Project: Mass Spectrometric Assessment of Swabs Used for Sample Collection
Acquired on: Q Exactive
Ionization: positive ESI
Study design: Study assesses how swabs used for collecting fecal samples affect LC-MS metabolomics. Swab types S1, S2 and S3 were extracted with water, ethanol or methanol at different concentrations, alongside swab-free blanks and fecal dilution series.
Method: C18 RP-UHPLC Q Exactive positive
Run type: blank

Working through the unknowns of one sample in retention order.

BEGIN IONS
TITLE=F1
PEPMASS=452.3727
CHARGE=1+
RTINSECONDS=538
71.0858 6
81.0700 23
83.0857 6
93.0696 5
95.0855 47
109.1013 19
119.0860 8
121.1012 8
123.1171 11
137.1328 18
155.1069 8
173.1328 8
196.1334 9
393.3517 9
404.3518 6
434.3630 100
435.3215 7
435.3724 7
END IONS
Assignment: Losses from the precursor: H2O to 434.3630. Best ion formula, uncertain: C27H50NO4+. A better scan would help confirm this.

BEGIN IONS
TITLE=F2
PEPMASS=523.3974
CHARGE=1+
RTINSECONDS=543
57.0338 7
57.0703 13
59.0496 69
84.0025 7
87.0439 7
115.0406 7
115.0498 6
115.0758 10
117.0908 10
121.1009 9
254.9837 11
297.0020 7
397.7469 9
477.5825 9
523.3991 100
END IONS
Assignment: Low-mass fragments fit 115.0758 C6H11O2+, 59.0496 C3H7O+, 57.0703 C4H9+. Formula: undetermined. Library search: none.

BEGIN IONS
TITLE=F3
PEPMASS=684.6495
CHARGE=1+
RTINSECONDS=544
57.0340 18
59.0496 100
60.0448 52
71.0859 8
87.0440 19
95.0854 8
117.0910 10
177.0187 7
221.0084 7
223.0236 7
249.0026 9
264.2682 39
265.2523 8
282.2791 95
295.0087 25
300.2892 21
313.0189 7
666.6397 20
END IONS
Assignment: Losses from the precursor: H2O to 666.6397. C42H86NO5+; most likely C42H85NO5 as [M+H]+. No structure assigned.

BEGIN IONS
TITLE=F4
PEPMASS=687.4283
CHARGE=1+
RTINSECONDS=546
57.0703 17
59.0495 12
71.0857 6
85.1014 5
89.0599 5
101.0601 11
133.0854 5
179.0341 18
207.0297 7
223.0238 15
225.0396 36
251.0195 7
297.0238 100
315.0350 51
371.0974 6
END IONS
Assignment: Low-mass fragments fit 101.0601 C5H9O2+, 59.0495 C3H7O+, 57.0703 C4H9+. Formula: undetermined. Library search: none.
